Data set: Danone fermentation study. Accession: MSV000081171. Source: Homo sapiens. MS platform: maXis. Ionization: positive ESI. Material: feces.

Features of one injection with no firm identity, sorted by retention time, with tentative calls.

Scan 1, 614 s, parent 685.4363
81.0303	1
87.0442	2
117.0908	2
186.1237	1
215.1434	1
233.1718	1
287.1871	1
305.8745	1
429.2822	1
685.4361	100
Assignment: Tentative composition C42H63NaO4P+. This ion alone may not settle the call.

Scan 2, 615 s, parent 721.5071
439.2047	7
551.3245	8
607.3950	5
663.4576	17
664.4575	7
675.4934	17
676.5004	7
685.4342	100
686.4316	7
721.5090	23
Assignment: Tentative composition C44H70N2O4P+. This ion alone may not settle the call. Much of the strong signal is not assigned to this ion.

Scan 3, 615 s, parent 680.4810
117.0906	22
365.1355	26
439.2025	45	C26H32O4P+
495.2668	67	C30H40O4P+
551.3275	65	C34H48O4P+
552.3350	21	C34H49O4P+•
607.3895	38	C38H56O4P+
663.4551	100	C42H64O4P+
664.4592	53	C42H65O4P+•
677.4090	29
Assignment: Likely Tris(2,4-di-tert-butylphenyl)phosphate, CC(C)(C)c1ccc(OP(=O)(Oc2ccc(C(C)(C)C)cc2C(C)(C)C)Oc2ccc(C(C)(C)C)cc2C(C)(C)C)c(C(C)(C)C)c1 (C42H63O4P, [M+NH4]+). Estimated probability 0.75.
Candidates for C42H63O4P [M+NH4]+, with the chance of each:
Tris(2,4-di-tert-butylphenyl)phosphate, CC(C)(C)c1ccc(OP(=O)(Oc2ccc(C(C)(C)C)cc2C(C)(C)C)Oc2ccc(C(C)(C)C)cc2C(C)(C)C)c(C(C)(C)C)c1, p=0.75
none of these, p=0.25

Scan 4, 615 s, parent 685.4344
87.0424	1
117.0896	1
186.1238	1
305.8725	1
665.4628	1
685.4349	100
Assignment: Tentative composition C42H63NaO4P+. This ion alone may not settle the call.

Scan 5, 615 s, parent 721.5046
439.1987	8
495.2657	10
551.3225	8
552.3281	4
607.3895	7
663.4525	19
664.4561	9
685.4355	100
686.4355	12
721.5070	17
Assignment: Tentative composition C44H70N2O4P+. This ion alone may not settle the call. Much of the strong signal is not assigned to this ion.

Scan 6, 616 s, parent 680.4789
383.1402	25	C22H24O4P+
439.2024	45	C26H32O4P+
495.2652	62	C30H40O4P+
496.2677	18
551.3273	48	C34H48O4P+
552.3309	20
607.3922	43	C38H56O4P+
608.3902	19
663.4528	100	C42H64O4P+
664.4570	44
Assignment: Likely Tris(2,4-di-tert-butylphenyl)phosphate, CC(C)(C)c1ccc(OP(=O)(Oc2ccc(C(C)(C)C)cc2C(C)(C)C)Oc2ccc(C(C)(C)C)cc2C(C)(C)C)c(C(C)(C)C)c1 (C42H63O4P, [M+NH4]+). Likely class: Organic phosphoric acids and derivatives. Estimated probability 0.78.
Candidates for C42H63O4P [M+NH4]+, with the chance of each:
Tris(2,4-di-tert-butylphenyl)phosphate, CC(C)(C)c1ccc(OP(=O)(Oc2ccc(C(C)(C)C)cc2C(C)(C)C)Oc2ccc(C(C)(C)C)cc2C(C)(C)C)c(C(C)(C)C)c1, p=0.78
none of these, p=0.22

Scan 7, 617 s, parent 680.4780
327.0796	21
383.1393	21	C22H24O4P+
439.2014	36	C26H32O4P+
495.2646	56	C30H40O4P+
496.2687	14
551.3295	41	C34H48O4P+
607.3898	41	C38H56O4P+
608.3942	16
663.4523	100	C42H64O4P+
664.4549	44
Assignment: Likely Tris(2,4-di-tert-butylphenyl)phosphate, CC(C)(C)c1ccc(OP(=O)(Oc2ccc(C(C)(C)C)cc2C(C)(C)C)Oc2ccc(C(C)(C)C)cc2C(C)(C)C)c(C(C)(C)C)c1 (C42H63O4P, [M+NH4]+). Likely class: Organic phosphoric acids and derivatives. Estimated probability 0.77.
Candidates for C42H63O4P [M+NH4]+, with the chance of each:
Tris(2,4-di-tert-butylphenyl)phosphate, CC(C)(C)c1ccc(OP(=O)(Oc2ccc(C(C)(C)C)cc2C(C)(C)C)Oc2ccc(C(C)(C)C)cc2C(C)(C)C)c(C(C)(C)C)c1, p=0.77
none of these, p=0.23

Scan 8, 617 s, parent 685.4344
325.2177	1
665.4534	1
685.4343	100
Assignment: Tentative composition C42H63NaO4P+. This ion alone may not settle the call.

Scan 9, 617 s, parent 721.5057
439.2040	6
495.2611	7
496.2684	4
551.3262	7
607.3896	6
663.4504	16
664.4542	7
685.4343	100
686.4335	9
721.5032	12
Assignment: Tentative composition C44H70N2O4P+. This ion alone may not settle the call. Much of the strong signal is not assigned to this ion.

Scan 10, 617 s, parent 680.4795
327.0793	23
383.1400	22	C22H24O4P+
439.2019	39	C26H32O4P+
495.2652	66	C30H40O4P+
496.2679	19
551.3259	49	C34H48O4P+
552.3299	18
607.3892	38	C38H56O4P+
663.4510	100	C42H64O4P+
664.4543	48
Assignment: Likely Tris(2,4-di-tert-butylphenyl)phosphate, CC(C)(C)c1ccc(OP(=O)(Oc2ccc(C(C)(C)C)cc2C(C)(C)C)Oc2ccc(C(C)(C)C)cc2C(C)(C)C)c(C(C)(C)C)c1 (C42H63O4P, [M+NH4]+). Estimated probability 0.80.
Candidates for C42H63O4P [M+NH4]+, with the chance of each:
Tris(2,4-di-tert-butylphenyl)phosphate, CC(C)(C)c1ccc(OP(=O)(Oc2ccc(C(C)(C)C)cc2C(C)(C)C)Oc2ccc(C(C)(C)C)cc2C(C)(C)C)c(C(C)(C)C)c1, p=0.80
none of these, p=0.20

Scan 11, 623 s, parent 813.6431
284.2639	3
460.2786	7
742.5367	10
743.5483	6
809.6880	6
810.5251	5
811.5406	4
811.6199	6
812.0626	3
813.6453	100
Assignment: Unassigned.

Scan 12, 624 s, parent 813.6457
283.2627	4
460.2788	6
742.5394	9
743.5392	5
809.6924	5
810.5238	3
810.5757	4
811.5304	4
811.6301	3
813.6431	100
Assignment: Unknown.

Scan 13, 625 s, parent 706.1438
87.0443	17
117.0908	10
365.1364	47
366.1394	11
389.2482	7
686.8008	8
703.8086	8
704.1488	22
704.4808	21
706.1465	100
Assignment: By mass alone: 117.0908 C6H13O2+, 87.0443 C4H7O2+.

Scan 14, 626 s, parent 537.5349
142.9384	2
281.2958	18
282.2794	100	C18H36NO+
283.2812	22
299.3086	23
300.3073	3
537.5371	46	C34H69N2O2+ precursor
Assignment: Tentatively N-[2-(hexadecanoylamino)ethyl]hexadecanamide, CCCCCCCCCCCCCCCC(=O)NCCNC(=O)CCCCCCCCCCCCCCC or a related isomer (C34H68N2O2, [M+H]+). A better scan would help confirm this. Estimated probability 0.70.
Candidates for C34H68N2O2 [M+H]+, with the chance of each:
N-[2-(hexadecanoylamino)ethyl]hexadecanamide, CCCCCCCCCCCCCCCC(=O)NCCNC(=O)CCCCCCCCCCCCCCC, p=0.70
none of these, p=0.30

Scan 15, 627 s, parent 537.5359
142.9400	2
254.2514	3
281.2946	17	C18H37N2+
282.2791	100	C18H36NO+
283.2844	24
284.2830	3
299.3056	24	C18H39N2O+
300.3108	4
537.5349	58	C34H69N2O2+ precursor
Assignment: Tentatively N-[2-(hexadecanoylamino)ethyl]hexadecanamide, CCCCCCCCCCCCCCCC(=O)NCCNC(=O)CCCCCCCCCCCCCCC or a related isomer (C34H68N2O2, [M+H]+). Likely class: Fatty Acyls. Estimated probability 0.68.
Candidates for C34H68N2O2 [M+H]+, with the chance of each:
N-[2-(hexadecanoylamino)ethyl]hexadecanamide, CCCCCCCCCCCCCCCC(=O)NCCNC(=O)CCCCCCCCCCCCCCC, p=0.68
none of these, p=0.32

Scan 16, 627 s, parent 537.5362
142.9395	3
281.2951	23	C18H37N2+
282.2793	100	C18H36NO+
283.2824	20
284.2880	4
299.3059	21	C18H39N2O+
300.3094	10
310.3096	2
537.5359	79	C34H69N2O2+ precursor
Assignment: Tentatively N-[2-(hexadecanoylamino)ethyl]hexadecanamide, CCCCCCCCCCCCCCCC(=O)NCCNC(=O)CCCCCCCCCCCCCCC or a related isomer (C34H68N2O2, [M+H]+). Estimated probability 0.68.
Candidates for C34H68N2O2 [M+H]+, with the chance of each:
N-[2-(hexadecanoylamino)ethyl]hexadecanamide, CCCCCCCCCCCCCCCC(=O)NCCNC(=O)CCCCCCCCCCCCCCC, p=0.68
none of these, p=0.32

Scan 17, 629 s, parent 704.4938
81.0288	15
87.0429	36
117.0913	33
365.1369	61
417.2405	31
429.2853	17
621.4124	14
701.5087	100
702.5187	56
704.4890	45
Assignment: By mass alone: 117.0913 C6H13O2+.

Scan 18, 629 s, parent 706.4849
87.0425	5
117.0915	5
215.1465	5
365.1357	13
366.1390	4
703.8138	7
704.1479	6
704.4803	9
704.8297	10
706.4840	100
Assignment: By mass alone: 117.0915 C6H13O2+.

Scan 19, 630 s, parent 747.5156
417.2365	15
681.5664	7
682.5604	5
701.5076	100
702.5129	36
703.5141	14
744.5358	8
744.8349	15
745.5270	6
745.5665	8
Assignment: Mass differences fit CH2O2 to 701.5076. Candidate ion formulas, none certain: C42H71N2O9+, score 0.60. If right, neutral C42H70N2O9, [M+H]+. If C42H71N2O9+: peaks explained: 701.5076 C41H69N2O7+, 417.2365 C23H33N2O5+.

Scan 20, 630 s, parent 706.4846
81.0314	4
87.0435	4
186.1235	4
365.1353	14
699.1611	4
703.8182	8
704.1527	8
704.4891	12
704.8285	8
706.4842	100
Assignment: By mass alone: 87.0435 C4H7O2+.

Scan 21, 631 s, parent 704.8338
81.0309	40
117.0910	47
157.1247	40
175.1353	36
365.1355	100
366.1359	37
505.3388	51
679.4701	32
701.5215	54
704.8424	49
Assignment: By mass alone: 117.0910 C6H13O2+.

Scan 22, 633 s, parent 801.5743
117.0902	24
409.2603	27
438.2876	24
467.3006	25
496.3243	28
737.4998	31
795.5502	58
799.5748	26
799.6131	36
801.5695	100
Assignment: Unknown.

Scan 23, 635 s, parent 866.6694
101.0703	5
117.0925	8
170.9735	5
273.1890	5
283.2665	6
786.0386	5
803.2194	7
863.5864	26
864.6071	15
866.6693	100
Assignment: Tentative composition C48H93NNaO10+. This ion alone may not settle the call.

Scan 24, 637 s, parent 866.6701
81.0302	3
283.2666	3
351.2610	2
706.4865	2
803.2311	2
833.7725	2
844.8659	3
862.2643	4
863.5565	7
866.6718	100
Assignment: Tentative composition C48H93NNaO10+. This ion alone may not settle the call.

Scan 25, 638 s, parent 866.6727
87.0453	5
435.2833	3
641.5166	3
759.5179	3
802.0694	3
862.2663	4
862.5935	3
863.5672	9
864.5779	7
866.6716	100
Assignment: Tentative composition C48H93NNaO10+. This ion alone may not settle the call.

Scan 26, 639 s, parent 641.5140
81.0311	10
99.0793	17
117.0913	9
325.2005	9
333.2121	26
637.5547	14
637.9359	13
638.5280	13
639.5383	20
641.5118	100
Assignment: Tentative composition C41H69O5+. A better scan would help confirm this.

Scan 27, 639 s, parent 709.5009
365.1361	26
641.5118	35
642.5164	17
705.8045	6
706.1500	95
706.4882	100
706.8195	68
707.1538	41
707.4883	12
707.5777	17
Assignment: Tentative composition C42H70NaO7+. This ion alone may not settle the call. Much of the strong signal is not assigned to this ion.

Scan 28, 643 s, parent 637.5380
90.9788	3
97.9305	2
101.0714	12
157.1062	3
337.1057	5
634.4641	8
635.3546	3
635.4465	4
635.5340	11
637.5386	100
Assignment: Likely inorganic or metal-containing ion. A better scan would help confirm this. Estimated probability 0.78.

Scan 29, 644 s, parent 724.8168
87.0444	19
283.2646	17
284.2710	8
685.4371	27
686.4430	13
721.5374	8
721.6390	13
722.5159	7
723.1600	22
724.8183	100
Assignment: By mass alone: 87.0444 C4H7O2+.

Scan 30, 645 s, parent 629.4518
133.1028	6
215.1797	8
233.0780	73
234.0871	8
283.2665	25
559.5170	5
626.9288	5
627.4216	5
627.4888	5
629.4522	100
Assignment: Tentative composition C37H61N2O6+. A better scan would help confirm this.

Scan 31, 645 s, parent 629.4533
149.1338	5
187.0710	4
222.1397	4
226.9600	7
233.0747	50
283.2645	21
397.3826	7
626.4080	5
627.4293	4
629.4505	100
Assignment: Tentative composition C37H61N2O6+. A better scan would help confirm this.

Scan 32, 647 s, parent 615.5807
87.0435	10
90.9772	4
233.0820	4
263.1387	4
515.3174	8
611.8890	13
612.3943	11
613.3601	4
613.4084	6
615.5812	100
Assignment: Tentative composition C38H76N2NaO2+. This ion alone may not settle the call.

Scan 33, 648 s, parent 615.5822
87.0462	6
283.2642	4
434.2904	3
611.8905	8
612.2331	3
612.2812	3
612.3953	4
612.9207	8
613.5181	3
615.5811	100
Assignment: Tentative composition C38H76N2NaO2+. This ion alone may not settle the call.

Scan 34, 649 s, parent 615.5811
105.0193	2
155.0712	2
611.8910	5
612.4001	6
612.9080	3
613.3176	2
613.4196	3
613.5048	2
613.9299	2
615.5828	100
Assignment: Unknown.
